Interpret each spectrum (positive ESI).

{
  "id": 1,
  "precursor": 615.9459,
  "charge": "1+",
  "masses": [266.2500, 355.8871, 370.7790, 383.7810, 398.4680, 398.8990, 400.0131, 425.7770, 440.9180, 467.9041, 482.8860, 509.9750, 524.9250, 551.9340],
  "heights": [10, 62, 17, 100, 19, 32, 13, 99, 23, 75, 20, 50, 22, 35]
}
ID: Reads as inorganic or metal-containing ion. (p = 0.65). Retention time: 1868 s.

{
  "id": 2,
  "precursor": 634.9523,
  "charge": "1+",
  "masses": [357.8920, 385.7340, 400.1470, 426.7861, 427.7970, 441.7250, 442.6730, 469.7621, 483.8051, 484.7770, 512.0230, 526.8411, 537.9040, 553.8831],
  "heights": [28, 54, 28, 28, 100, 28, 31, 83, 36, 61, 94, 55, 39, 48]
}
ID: Reads as inorganic or metal-containing ion. (p = 0.65). Retention time: 1868 s.

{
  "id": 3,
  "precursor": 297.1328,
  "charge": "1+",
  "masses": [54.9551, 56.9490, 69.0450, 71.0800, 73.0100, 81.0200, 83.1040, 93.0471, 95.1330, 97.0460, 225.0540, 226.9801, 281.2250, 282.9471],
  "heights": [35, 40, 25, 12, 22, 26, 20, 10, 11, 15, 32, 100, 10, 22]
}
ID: No confident formula. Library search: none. Retention time: 1868 s.

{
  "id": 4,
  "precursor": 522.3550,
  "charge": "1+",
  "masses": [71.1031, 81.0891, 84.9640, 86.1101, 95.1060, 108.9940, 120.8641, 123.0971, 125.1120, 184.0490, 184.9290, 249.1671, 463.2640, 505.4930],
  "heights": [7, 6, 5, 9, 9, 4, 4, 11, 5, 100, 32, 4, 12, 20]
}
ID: Tentative composition C26H53NO7P+. This scan alone may not settle the call. (p = 0.77). Retention time: 1868 s.

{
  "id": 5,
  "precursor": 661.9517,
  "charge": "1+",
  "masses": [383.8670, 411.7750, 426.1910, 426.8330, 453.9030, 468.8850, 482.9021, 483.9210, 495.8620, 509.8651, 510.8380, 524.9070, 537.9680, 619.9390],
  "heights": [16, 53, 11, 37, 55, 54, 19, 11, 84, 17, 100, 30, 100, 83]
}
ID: Reads as inorganic or metal-containing ion. (p = 0.65). Retention time: 1868 s.

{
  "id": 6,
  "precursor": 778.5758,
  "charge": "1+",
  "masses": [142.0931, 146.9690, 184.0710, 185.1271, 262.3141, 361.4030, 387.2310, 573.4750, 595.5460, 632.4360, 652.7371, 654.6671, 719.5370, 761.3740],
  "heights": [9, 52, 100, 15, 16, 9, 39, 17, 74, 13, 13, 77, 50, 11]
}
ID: Tentative composition C45H81NO7P+. Retention time: 1869 s.

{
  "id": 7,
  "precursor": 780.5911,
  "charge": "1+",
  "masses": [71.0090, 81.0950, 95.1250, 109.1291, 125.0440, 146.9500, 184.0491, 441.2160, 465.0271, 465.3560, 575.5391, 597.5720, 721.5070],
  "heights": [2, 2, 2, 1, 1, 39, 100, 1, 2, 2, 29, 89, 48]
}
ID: Tentatively the lipid PE 40:3 (C45H84NO8P, [M+H-H2O]+). (p = 0.53). Retention time: 1870 s.
Fragment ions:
  575.5391 C38H71O3+

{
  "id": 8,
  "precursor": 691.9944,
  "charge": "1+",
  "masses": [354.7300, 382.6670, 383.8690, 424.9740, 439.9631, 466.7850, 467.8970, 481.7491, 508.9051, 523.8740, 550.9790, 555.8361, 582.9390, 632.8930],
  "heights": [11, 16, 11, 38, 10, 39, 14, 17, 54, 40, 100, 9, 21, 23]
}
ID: Reads as inorganic or metal-containing ion. (p = 0.65). Retention time: 1870 s.

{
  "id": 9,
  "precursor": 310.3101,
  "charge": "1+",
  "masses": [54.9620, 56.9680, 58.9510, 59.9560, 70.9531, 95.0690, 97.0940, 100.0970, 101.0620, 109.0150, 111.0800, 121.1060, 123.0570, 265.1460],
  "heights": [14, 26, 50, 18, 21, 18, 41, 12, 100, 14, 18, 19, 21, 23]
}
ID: No confident formula. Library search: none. Retention time: 1871 s.

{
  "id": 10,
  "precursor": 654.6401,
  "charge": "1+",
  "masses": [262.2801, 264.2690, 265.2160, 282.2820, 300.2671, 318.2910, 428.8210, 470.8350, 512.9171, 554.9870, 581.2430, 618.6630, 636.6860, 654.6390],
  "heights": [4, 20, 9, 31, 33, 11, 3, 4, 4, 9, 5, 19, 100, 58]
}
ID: Tentative composition C41H84NO4+. Some main peaks are unassigned, so the spectrum may be mixed. Retention time: 1872 s.

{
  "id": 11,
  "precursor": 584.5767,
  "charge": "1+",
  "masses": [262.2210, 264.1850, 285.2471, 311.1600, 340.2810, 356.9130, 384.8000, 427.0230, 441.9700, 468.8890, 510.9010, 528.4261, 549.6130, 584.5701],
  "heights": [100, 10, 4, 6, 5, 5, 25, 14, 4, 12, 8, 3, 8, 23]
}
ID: Tentative composition C40H74NO+. This ion alone may not settle the call. Some main peaks are unassigned, so the spectrum may be mixed. Retention time: 1873 s.

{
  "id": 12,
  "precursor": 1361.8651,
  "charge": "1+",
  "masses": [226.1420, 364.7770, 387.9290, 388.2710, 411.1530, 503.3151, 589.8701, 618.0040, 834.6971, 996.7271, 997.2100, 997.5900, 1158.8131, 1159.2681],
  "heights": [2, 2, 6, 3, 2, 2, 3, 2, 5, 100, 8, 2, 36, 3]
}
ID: Tentative composition C68H126N2NaO23+. (p = 0.57). Retention time: 1873 s.
Fragment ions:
  996.7271 C54H103NNaO13+

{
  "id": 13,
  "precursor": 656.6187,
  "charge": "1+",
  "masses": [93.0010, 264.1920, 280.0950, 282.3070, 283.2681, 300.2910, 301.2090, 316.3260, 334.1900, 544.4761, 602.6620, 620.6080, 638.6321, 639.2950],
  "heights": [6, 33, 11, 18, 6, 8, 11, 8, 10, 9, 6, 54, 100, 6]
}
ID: Tentative composition C40H82NO5+. Some main peaks are unassigned, so the spectrum may be mixed. Retention time: 1875 s.

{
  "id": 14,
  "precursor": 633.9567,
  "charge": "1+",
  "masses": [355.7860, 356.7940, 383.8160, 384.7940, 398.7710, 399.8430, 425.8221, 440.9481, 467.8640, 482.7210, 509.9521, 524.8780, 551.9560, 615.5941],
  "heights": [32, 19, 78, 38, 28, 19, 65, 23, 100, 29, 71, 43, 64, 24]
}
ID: Reads as inorganic or metal-containing ion. (p = 0.65). Retention time: 1876 s.

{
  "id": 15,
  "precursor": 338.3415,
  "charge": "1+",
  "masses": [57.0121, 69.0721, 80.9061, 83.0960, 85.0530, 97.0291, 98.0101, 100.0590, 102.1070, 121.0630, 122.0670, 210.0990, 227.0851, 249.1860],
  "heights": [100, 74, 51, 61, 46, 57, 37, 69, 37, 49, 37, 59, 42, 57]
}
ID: No confident formula. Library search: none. Retention time: 1876 s.

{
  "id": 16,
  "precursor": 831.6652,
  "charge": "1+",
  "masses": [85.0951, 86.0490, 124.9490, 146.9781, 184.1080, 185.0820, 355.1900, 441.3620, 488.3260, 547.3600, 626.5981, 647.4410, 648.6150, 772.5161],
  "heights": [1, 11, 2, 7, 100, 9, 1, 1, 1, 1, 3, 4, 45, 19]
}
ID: Tentative composition C47H93NO8P+. The selected precursor is its M+1 isotope peak. (p = 0.54). Retention time: 1878 s.

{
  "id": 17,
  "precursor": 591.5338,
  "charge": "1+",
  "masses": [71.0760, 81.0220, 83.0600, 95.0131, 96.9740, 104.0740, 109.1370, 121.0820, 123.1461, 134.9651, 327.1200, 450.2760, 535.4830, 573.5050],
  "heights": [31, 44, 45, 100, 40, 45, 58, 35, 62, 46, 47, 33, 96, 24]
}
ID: No confident formula. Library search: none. Retention time: 1878 s.

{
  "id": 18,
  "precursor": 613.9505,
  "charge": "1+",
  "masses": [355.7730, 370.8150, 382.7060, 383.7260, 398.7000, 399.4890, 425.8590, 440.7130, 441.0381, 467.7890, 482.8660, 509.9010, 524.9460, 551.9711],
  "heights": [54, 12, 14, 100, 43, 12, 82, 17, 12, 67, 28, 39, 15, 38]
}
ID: Reads as inorganic or metal-containing ion. (p = 0.65). Retention time: 1880 s.

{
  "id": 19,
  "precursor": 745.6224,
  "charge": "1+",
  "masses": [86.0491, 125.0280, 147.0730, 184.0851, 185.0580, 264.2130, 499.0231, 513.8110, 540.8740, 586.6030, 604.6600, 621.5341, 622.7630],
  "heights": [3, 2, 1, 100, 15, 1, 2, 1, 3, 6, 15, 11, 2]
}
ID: Tentative composition C42H86N2O6P+. (p = 0.50). Retention time: 1882 s.
Fragment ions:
  621.5341 C39H74O3P+ loss of C3H12N2O3

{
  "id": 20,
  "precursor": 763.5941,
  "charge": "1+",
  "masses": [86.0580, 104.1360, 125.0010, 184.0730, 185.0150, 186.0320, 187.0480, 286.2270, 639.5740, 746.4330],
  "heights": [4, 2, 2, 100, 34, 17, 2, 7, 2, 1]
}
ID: Tentative composition C41H84N2O8P+. (p = 0.57). Retention time: 1883 s.
Fragment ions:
  184.0730 C5H15NO4P+

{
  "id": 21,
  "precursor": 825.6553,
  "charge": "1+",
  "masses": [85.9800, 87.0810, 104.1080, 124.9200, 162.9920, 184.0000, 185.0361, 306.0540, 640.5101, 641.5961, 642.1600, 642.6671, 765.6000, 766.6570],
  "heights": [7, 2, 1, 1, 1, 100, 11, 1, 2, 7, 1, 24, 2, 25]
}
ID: Tentatively the lipid PC O-40:4 (C48H90NO7P, [M+H]+). The selected precursor is its M+1 isotope peak. (p = 0.60). Retention time: 1883 s.

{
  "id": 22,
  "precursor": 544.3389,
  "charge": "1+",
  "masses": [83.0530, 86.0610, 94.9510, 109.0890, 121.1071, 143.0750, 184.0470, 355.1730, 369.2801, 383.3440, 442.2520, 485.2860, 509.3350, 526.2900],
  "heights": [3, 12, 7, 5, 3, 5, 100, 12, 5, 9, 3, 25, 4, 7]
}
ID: Tentative composition C28H51NO7P+. Retention time: 1885 s.

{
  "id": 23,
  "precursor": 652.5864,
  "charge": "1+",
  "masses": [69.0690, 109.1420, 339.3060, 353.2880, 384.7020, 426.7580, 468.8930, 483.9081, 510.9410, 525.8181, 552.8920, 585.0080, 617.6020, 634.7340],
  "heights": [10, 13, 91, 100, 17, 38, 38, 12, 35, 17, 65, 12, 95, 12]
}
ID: Tentative composition C40H78NO5+. This scan alone may not settle the call. Retention time: 1885 s.

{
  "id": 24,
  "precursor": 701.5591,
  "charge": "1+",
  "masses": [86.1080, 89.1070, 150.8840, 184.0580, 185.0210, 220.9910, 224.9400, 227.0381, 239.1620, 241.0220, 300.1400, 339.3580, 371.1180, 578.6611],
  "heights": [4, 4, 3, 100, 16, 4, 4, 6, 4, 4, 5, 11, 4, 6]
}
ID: Tentative composition C39H78N2O6P+. This scan alone may not settle the call. Some main peaks are unassigned, so the spectrum may be mixed. Retention time: 1886 s.

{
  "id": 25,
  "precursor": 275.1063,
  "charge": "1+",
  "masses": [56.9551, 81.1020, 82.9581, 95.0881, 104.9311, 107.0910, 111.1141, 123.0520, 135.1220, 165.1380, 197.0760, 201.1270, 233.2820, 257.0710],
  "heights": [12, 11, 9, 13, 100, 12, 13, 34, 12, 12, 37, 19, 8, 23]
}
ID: No confident formula. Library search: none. Retention time: 1887 s.

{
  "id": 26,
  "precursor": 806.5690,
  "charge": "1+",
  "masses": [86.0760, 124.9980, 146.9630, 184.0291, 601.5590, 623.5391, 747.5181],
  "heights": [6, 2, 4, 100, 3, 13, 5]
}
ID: Tentative composition C46H81NO8P+. Retention time: 1887 s.

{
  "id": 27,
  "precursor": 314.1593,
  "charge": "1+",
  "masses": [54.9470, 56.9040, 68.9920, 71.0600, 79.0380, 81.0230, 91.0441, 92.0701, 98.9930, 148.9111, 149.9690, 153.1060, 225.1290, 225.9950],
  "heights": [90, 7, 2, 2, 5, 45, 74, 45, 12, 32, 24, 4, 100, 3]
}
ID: Tentative composition C15H24NO6+. This scan alone may not settle the call. Some main peaks are unassigned, so the spectrum may be mixed. Retention time: 1888 s.

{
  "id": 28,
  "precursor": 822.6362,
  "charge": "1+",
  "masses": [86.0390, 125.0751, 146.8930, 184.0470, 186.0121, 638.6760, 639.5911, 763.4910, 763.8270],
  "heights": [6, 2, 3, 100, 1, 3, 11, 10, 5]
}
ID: Ion formula C48H89NO7P+; adduct and structure open. This scan alone may not settle the call. Some main peaks are unassigned, so the spectrum may be mixed. Retention time: 1888 s.

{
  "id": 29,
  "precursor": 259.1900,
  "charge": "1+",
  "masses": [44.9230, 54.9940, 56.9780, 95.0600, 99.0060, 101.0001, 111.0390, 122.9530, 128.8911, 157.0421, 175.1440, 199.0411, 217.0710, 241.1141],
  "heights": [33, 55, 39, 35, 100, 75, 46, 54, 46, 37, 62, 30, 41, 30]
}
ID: No confident formula. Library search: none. Retention time: 1888 s.

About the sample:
Source: Homo sapiens
MS platform: Orbitrap Eclipse
Study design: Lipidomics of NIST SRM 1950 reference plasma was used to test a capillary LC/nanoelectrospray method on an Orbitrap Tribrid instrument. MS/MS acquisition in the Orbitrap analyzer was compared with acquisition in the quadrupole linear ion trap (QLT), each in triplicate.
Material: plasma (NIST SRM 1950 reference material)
Method: MS/MS in quadrupole linear ion trap
Study: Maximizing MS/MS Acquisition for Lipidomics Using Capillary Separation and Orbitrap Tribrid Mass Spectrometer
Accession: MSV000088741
